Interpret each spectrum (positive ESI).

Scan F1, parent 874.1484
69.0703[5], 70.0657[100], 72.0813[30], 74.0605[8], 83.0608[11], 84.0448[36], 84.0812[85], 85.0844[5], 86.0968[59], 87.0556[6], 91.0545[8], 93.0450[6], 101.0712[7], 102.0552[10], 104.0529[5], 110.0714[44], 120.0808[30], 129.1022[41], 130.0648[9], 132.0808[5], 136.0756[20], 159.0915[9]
Small ions: 159.0915 C10H11N2+, 132.0808 C9H10N+, 130.0648 C9H8N+, 120.0808 C8H10N+, 110.0714 C5H8N3+, 102.0552 C4H8NO2+, 101.0712 C4H9N2O+, 93.0450 C5H5N2+, 91.0545 C7H7+, 87.0556 C3H7N2O+, 86.0968 C5H12N+, 84.0812 C5H10N+, 84.0448 C4H6NO+, 83.0608 C4H7N2+, 74.0605 C3H8NO+, 72.0813 C4H10N+, 70.0657 C4H8N+. Often a marker: 120.0808 (phenylalanine immonium), 110.0714 (histidine immonium), 86.0968 (leucine or isoleucine immonium); isomers are possible. Retention 6.1 min.

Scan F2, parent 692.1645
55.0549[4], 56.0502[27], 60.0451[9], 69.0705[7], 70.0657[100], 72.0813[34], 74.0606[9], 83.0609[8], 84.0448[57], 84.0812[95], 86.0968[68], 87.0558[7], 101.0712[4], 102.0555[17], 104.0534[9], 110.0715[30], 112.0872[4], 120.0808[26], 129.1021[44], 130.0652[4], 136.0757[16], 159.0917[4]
Small ions: 120.0808 C8H10N+, 110.0715 C5H8N3+, 102.0555 C4H8NO2+, 87.0558 C3H7N2O+, 86.0968 C5H12N+, 84.0812 C5H10N+, 84.0448 C4H6NO+, 83.0609 C4H7N2+, 74.0606 C3H8NO+, 72.0813 C4H10N+, 70.0657 C4H8N+, 69.0705 C5H9+, 60.0451 C2H6NO+, 56.0502 C3H6N+. Often a marker: 120.0808 (phenylalanine immonium), 110.0715 (histidine immonium), 86.0968 (leucine or isoleucine immonium); isomers are possible. Retention 6.1 min.

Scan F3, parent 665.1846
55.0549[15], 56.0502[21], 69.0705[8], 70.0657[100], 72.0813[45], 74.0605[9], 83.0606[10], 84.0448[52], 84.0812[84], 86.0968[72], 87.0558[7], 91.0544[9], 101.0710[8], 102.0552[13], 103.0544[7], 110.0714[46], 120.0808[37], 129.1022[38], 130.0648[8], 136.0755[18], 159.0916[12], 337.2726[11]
Small ions: 159.0916 C10H11N2+, 130.0648 C9H8N+, 120.0808 C8H10N+, 110.0714 C5H8N3+, 103.0544 C8H7+, 102.0552 C4H8NO2+, 101.0710 C4H9N2O+, 91.0544 C7H7+, 87.0558 C3H7N2O+, 86.0968 C5H12N+, 84.0812 C5H10N+, 84.0448 C4H6NO+, 83.0606 C4H7N2+, 74.0605 C3H8NO+, 72.0813 C4H10N+, 70.0657 C4H8N+, 69.0705 C5H9+, 56.0502 C3H6N+, 55.0549 C4H7+. Often a marker: 120.0808 (phenylalanine immonium), 110.0714 (histidine immonium), 86.0968 (leucine or isoleucine immonium); isomers are possible. Retention 6.0 min.

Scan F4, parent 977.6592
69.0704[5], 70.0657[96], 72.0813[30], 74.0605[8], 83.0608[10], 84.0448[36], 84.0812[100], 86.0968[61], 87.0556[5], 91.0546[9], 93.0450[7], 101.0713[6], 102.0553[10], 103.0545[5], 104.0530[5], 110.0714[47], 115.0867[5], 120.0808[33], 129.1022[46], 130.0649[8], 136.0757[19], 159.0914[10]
Small ions: 159.0914 C10H11N2+, 130.0649 C9H8N+, 120.0808 C8H10N+, 110.0714 C5H8N3+, 102.0553 C4H8NO2+, 101.0713 C4H9N2O+, 93.0450 C5H5N2+, 91.0546 C7H7+, 87.0556 C3H7N2O+, 86.0968 C5H12N+, 84.0812 C5H10N+, 84.0448 C4H6NO+, 83.0608 C4H7N2+, 74.0605 C3H8NO+, 72.0813 C4H10N+, 70.0657 C4H8N+. Often a marker: 120.0808 (phenylalanine immonium), 110.0714 (histidine immonium), 86.0968 (leucine or isoleucine immonium); isomers are possible. Retention 6.1 min.

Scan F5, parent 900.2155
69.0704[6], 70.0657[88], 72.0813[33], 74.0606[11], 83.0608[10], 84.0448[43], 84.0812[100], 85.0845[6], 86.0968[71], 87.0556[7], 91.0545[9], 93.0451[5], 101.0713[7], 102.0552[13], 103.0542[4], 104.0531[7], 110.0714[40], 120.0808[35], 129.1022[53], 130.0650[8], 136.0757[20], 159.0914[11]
Small ions: 159.0914 C10H11N2+, 130.0650 C9H8N+, 120.0808 C8H10N+, 110.0714 C5H8N3+, 102.0552 C4H8NO2+, 101.0713 C4H9N2O+, 91.0545 C7H7+, 87.0556 C3H7N2O+, 86.0968 C5H12N+, 84.0812 C5H10N+, 84.0448 C4H6NO+, 83.0608 C4H7N2+, 74.0606 C3H8NO+, 72.0813 C4H10N+, 70.0657 C4H8N+, 69.0704 C5H9+. Often a marker: 120.0808 (phenylalanine immonium), 110.0714 (histidine immonium), 86.0968 (leucine or isoleucine immonium); isomers are possible. Retention 6.0 min.

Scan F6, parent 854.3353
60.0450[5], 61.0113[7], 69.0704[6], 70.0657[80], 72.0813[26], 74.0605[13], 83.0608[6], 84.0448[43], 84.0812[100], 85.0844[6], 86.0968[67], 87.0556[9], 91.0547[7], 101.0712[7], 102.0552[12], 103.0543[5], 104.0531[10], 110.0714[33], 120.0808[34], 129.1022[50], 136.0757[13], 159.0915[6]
Small ions: 159.0915 C10H11N2+, 120.0808 C8H10N+, 110.0714 C5H8N3+, 102.0552 C4H8NO2+, 101.0712 C4H9N2O+, 91.0547 C7H7+, 87.0556 C3H7N2O+, 86.0968 C5H12N+, 84.0812 C5H10N+, 84.0448 C4H6NO+, 83.0608 C4H7N2+, 74.0605 C3H8NO+, 72.0813 C4H10N+, 70.0657 C4H8N+, 69.0704 C5H9+. Often a marker: 120.0808 (phenylalanine immonium), 110.0714 (histidine immonium), 86.0968 (leucine or isoleucine immonium); isomers are possible. Retention 6.1 min.

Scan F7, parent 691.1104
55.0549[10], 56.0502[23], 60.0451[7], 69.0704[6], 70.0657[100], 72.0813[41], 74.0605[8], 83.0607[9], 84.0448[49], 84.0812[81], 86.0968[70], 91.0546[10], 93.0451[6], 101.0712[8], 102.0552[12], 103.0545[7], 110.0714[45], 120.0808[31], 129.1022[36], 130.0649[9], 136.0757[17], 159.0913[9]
Small ions: 159.0913 C10H11N2+, 130.0649 C9H8N+, 120.0808 C8H10N+, 110.0714 C5H8N3+, 103.0545 C8H7+, 102.0552 C4H8NO2+, 101.0712 C4H9N2O+, 93.0451 C5H5N2+, 91.0546 C7H7+, 86.0968 C5H12N+, 84.0812 C5H10N+, 84.0448 C4H6NO+, 83.0607 C4H7N2+, 74.0605 C3H8NO+, 72.0813 C4H10N+, 70.0657 C4H8N+, 69.0704 C5H9+, 60.0451 C2H6NO+, 56.0502 C3H6N+, 55.0549 C4H7+. Often a marker: 120.0808 (phenylalanine immonium), 110.0714 (histidine immonium), 86.0968 (leucine or isoleucine immonium); isomers are possible. Retention 6.0 min.

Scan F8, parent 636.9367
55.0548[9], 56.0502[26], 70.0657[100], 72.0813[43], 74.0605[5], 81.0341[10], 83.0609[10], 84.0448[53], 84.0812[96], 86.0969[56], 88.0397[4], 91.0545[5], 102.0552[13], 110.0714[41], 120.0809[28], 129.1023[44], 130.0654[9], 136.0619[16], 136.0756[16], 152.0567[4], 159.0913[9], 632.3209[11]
Small ions: 159.0913 C10H11N2+, 130.0654 C9H8N+, 120.0809 C8H10N+, 110.0714 C5H8N3+, 102.0552 C4H8NO2+, 86.0969 C5H12N+, 84.0812 C5H10N+, 84.0448 C4H6NO+, 83.0609 C4H7N2+, 81.0341 C5H5O+, 72.0813 C4H10N+, 70.0657 C4H8N+, 56.0502 C3H6N+, 55.0548 C4H7+. Often a marker: 120.0809 (phenylalanine immonium), 110.0714 (histidine immonium), 86.0969 (leucine or isoleucine immonium); isomers are possible. Retention 6.1 min.

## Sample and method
Sample origin: Mus musculus
Mass spectrometer: Q Exactive Plus
Treatment: infected, carnitine
Method: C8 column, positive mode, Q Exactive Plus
Strain: C3H/HeJ
Time: 17 days after infection
Material: oesophagus
Health: acute Chagas disease
Title: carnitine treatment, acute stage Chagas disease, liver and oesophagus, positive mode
